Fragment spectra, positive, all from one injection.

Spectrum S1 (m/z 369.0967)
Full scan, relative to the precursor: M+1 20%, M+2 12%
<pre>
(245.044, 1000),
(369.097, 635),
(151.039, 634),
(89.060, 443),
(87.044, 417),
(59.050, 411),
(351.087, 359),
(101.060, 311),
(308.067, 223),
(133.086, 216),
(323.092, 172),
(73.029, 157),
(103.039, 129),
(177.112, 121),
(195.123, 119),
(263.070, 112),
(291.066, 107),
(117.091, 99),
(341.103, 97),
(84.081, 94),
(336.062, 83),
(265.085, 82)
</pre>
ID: Neutral losses: H2O to 351.087, CH2O2 to 323.092. Likely formula C20H16O7 ([M+H]+, ion C20H17O7+). (p = 0.82). Observed at 7.7 min. Collision energy 30.
Structure candidates, most likely first: COc1cc(-c2oc3c(OC)cc(C=CC(=O)O)cc3c2C=O)ccc1O as [M+H]+ 0.24; COc1cc(C=C(C(=O)O)C(=Cc2ccc(O)c(OC)c2)C(=O)O)ccc1O as [M+H-H2O]+ 0.13; DCA-CC, COc1cc(C2Oc3c(OC)cc(C=CC(=O)O)cc3C2C(=O)O)ccc1O as [M+H-H2O]+ 0.07; other 0.56

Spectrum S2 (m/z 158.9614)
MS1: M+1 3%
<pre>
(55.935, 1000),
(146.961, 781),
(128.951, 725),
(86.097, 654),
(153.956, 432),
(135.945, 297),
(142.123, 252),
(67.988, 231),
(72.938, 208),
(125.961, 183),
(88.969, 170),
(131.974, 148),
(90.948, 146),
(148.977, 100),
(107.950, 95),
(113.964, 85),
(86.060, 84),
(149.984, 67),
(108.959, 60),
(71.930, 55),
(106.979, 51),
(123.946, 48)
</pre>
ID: Likely inorganic or metal-containing ion. (p = 0.80). Observed at 8.2 min. Collision energy 30.

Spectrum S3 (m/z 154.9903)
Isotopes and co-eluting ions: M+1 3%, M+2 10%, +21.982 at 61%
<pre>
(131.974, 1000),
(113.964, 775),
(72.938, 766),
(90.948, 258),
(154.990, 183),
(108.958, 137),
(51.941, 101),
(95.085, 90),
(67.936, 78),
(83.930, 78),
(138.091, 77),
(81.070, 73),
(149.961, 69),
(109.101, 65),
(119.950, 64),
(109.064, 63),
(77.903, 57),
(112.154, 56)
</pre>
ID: Likely inorganic or metal-containing ion. (p = 0.80). Observed at 7.8 min. Collision energy 30.

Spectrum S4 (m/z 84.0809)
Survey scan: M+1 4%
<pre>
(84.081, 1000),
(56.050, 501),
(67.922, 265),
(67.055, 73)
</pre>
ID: Neutral losses: NH3 to 67.055, C2H4 to 56.050. Assigned ions: 67.055 C5H7+, 56.050 C3H6N+. Likely formula C5H9N ([M+H]+, ion C5H10N+). (p = 0.71). Observed at 8.7 min. Collision energy 30.
Structure candidates for C5H9N [M+H]+, most likely first: Pentanenitrile, CCCCC#N 0.33; 2-ethylidenecyclopropan-1-amine, CC=C1CC1N 0.06; 1,2,3,6-Tetrahydropyridine, C1=CCNCC1 0.04; 2-Methylbutyronitrile, CCC(C)C#N 0.03; other 0.54

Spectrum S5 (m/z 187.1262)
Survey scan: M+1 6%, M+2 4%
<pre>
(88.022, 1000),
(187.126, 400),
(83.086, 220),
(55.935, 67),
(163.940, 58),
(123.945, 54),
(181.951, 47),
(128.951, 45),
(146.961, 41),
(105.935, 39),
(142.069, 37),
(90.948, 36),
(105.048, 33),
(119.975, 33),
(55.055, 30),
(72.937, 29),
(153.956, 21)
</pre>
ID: Assigned ions: 88.022 C3H6NS+, 83.086 C6H11+. Tentatively 3-cyclohexyl-1,1-dimethylthiourea, CN(C)C(=S)NC1CCCCC1 or a related isomer (C9H18N2S, [M+H]+). (p = 0.52). Observed at 8.8 min. Collision energy 30.
Structure candidates for C9H18N2S [M+H]+, most likely first: 3-cyclohexyl-1,1-dimethylthiourea, CN(C)C(=S)NC1CCCCC1 0.47; other 0.53

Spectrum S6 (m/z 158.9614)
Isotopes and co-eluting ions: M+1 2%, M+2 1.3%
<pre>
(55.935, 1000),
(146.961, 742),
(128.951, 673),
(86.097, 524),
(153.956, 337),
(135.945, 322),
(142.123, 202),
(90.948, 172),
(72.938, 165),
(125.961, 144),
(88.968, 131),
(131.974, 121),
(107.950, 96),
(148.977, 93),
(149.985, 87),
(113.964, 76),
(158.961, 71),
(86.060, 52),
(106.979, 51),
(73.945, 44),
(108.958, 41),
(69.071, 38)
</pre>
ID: Likely inorganic or metal-containing ion. (p = 0.80). Observed at 7.9 min. Collision energy 30.

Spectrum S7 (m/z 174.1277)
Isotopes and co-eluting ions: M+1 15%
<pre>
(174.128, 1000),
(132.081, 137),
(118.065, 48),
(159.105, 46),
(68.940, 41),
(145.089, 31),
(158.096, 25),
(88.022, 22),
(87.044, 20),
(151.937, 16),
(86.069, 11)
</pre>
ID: Neutral losses: C3H6 to 132.081, C4H8 to 118.065. [M+H]+ of C12H15N; best candidate, uncertain: 2,2,4-Trimethyl-1,2-dihydroquinoline, CC1=CC(C)(C)Nc2ccccc21. Class: Quinolines and derivatives. (p = 0.64). Observed at 7.8 min. Collision energy 30.
Structure candidates for C12H15N [M+H]+, most likely first: 2,2,4-Trimethyl-1,2-dihydroquinoline, CC1=CC(C)(C)Nc2ccccc21 0.64; other 0.36

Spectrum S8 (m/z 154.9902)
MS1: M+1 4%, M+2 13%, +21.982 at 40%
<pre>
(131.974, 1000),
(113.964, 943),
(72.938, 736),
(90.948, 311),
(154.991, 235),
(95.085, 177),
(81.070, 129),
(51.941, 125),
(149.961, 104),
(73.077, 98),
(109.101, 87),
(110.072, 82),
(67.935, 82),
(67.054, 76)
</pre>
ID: Likely inorganic or metal-containing ion. (p = 0.80). Observed at 7.5 min. Collision energy 30.

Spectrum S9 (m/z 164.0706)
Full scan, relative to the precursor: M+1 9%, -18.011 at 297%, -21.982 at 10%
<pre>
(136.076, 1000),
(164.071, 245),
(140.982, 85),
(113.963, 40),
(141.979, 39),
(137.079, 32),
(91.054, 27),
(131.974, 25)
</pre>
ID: Neutral losses: CO to 136.076. Ion formula C9H10NO2+; adduct and structure open. A better scan would help confirm this. (p = 0.97). Observed at 7.8 min. Collision energy 30.

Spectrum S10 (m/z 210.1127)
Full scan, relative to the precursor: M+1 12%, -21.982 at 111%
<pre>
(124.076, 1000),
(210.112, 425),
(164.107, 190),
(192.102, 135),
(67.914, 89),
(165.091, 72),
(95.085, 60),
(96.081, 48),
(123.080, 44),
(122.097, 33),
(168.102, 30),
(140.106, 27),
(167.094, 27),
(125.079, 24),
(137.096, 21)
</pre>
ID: Neutral losses: H2O to 192.102, CH2O2 to 164.107. Likely formula C11H15NO3 ([M+H]+, ion C11H16NO3+). (p = 0.78). Observed at 7.6 min. Collision energy 30.

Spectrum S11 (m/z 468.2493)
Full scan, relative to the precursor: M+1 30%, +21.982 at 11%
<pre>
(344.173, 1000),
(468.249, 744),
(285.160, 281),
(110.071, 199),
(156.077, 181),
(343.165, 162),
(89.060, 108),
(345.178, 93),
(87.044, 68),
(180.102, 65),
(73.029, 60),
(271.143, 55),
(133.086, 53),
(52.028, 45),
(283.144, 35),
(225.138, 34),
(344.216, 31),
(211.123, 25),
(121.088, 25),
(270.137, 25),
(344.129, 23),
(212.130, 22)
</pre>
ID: Low-mass fragments fit 156.077 C6H10N3O2+, 133.086 C6H13O3+, 110.071 C5H8N3+, 89.060 C4H9O2+, 87.044 C4H7O2+, 73.029 C3H5O2+. Formula candidates: C26H34N3O5+, score 0.78. If right, neutral C26H33N3O5, [M+H]+. Observed at 8.8 min. Collision energy 30.

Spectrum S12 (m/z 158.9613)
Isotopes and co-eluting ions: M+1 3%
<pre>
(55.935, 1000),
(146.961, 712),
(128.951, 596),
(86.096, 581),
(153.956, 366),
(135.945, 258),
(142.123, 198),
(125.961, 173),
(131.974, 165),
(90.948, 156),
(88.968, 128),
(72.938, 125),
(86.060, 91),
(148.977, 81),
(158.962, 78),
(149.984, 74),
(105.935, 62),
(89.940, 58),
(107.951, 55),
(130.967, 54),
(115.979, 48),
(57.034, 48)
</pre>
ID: Likely inorganic or metal-containing ion. (p = 0.80). Observed at 8.7 min. Collision energy 30.

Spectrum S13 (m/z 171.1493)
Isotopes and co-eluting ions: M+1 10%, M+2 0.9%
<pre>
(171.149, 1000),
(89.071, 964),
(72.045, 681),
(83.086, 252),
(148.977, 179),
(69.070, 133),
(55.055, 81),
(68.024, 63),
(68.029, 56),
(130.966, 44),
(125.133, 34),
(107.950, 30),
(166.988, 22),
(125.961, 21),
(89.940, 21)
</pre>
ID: Likely formula C9H18N2O ([M+H]+, ion C9H19N2O+). (p = 0.88). Observed at 8.0 min. Collision energy 30.
Structure candidates for C9H18N2O [M+H]+, most likely first: 3-Cyclohexyl-1,1-dimethylurea, CN(C)C(=O)NC1CCCCC1 0.27; other 0.73

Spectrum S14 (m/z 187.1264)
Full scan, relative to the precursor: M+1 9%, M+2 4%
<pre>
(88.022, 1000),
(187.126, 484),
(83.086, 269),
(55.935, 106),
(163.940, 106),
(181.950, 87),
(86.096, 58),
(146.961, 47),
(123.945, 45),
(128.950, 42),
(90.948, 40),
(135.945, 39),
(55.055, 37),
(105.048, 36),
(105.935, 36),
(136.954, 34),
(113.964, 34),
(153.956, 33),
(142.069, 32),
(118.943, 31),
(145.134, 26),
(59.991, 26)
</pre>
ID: Tentatively 3-cyclohexyl-1,1-dimethylthiourea, CN(C)C(=S)NC1CCCCC1 or a related isomer (C9H18N2S, [M+H]+). (p = 0.52). Observed at 8.0 min. Collision energy 30.
Structure candidates for C9H18N2S [M+H]+, most likely first: 3-cyclohexyl-1,1-dimethylthiourea, CN(C)C(=S)NC1CCCCC1 0.46; other 0.54

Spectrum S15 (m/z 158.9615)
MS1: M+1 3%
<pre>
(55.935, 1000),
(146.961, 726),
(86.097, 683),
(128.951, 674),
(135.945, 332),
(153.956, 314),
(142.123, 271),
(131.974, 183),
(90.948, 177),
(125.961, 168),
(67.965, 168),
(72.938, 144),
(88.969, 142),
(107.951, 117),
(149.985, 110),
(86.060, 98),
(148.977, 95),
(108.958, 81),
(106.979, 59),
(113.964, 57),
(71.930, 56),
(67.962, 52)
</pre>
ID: Likely inorganic or metal-containing ion. (p = 0.80). Observed at 8.4 min. Collision energy 30.

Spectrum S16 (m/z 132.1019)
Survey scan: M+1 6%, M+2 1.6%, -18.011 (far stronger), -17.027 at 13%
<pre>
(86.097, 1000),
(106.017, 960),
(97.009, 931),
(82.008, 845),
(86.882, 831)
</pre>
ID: Neutral losses: CH2O2 to 86.097. Likely formula C6H13NO2 ([M+H]+, ion C6H14NO2+). Some main peaks are unassigned, so the spectrum may be mixed. Observed at 8.9 min. Collision energy 30.

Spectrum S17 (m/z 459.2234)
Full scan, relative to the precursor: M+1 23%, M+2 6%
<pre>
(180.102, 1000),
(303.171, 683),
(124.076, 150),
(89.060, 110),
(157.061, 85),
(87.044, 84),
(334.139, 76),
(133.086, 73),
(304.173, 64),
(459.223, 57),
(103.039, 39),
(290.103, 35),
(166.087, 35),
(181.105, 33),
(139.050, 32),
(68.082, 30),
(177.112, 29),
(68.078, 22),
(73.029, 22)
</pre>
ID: Low-mass fragments fit 157.061 C6H9N2O3+, 133.086 C6H13O3+, 124.076 C7H10NO+, 89.060 C4H9O2+, 87.044 C4H7O2+. Formula candidates: C23H31N4O6+, score 0.69. If right, neutral C23H30N4O6, [M+H]+. Observed at 8.1 min. Collision energy 30.

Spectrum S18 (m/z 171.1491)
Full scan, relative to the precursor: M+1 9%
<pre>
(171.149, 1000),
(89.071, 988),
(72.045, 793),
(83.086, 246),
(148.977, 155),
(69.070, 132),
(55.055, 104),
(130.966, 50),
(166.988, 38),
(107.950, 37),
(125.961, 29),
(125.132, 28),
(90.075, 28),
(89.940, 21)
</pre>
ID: Main product ions: 89.071 C3H9N2O+, 83.086 C6H11+, 72.045 C3H6NO+, 69.070 C5H9+, 55.055 C4H7+. Likely formula C9H18N2O ([M+H]+, ion C9H19N2O+). (p = 0.89). Observed at 9.0 min. Collision energy 30.
Structure candidates for C9H18N2O [M+H]+, most likely first: 3-Cyclohexyl-1,1-dimethylurea, CN(C)C(=O)NC1CCCCC1 0.28; other 0.72

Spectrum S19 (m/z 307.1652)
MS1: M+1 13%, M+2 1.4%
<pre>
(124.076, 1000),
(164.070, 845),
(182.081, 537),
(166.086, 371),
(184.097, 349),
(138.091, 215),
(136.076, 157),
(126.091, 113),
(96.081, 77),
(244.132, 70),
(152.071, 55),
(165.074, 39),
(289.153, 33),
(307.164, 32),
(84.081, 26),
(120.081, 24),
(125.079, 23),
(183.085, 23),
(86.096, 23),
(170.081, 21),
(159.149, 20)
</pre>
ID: Best ion formula, uncertain: C16H23N2O4+. A better scan would help confirm this. (p = 0.76). Observed at 7.7 min. Collision energy 30.

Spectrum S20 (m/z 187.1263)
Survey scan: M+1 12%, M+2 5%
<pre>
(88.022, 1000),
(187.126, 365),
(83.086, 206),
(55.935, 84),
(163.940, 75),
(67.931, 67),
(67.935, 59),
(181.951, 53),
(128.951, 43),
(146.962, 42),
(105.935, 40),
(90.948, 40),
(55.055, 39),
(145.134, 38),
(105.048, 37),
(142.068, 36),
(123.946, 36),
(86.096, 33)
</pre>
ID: Peaks explained: 88.022 C3H6NS+, 83.086 C6H11+. Tentatively 3-cyclohexyl-1,1-dimethylthiourea, CN(C)C(=S)NC1CCCCC1 or a related isomer (C9H18N2S, [M+H]+). (p = 0.52). Observed at 8.6 min. Collision energy 30.
Structure candidates for C9H18N2S [M+H]+, most likely first: 3-cyclohexyl-1,1-dimethylthiourea, CN(C)C(=S)NC1CCCCC1 0.47; other 0.53

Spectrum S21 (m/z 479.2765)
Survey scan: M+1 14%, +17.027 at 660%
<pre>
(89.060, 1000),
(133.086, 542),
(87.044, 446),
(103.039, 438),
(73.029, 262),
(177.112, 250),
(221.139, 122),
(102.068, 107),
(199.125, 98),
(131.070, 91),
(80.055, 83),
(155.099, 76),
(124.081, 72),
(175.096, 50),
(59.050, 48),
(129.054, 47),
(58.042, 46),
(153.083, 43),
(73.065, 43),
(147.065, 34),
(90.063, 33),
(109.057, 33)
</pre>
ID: Formula candidates: C23H44O8P+, score 0.79; C24H44ClO7+, score 0.17. If right, neutral C23H43O8P, [M+H]+. If C23H44O8P+: fragment formulas: 133.086 C6H13O3+, 89.060 C4H9O2+, 87.044 C4H7O2+. Observed at 8.6 min. Collision energy 30.

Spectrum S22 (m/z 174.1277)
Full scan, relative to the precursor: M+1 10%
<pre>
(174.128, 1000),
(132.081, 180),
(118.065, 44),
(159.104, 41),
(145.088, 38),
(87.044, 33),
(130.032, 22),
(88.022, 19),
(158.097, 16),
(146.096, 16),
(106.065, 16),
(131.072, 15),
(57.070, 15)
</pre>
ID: Neutral losses: C3H6 to 132.081, C4H8 to 118.065. [M+H]+ of C12H15N; best candidate, uncertain: 2,2,4-Trimethyl-1,2-dihydroquinoline, CC1=CC(C)(C)Nc2ccccc21. Class: Quinolines and derivatives. (p = 0.64). Observed at 8.1 min. Collision energy 30.
Structure candidates for C12H15N [M+H]+, most likely first: 2,2,4-Trimethyl-1,2-dihydroquinoline, CC1=CC(C)(C)Nc2ccccc21 0.64; other 0.36

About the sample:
Acquired on: Thermo Scientific Q Exactive Plus
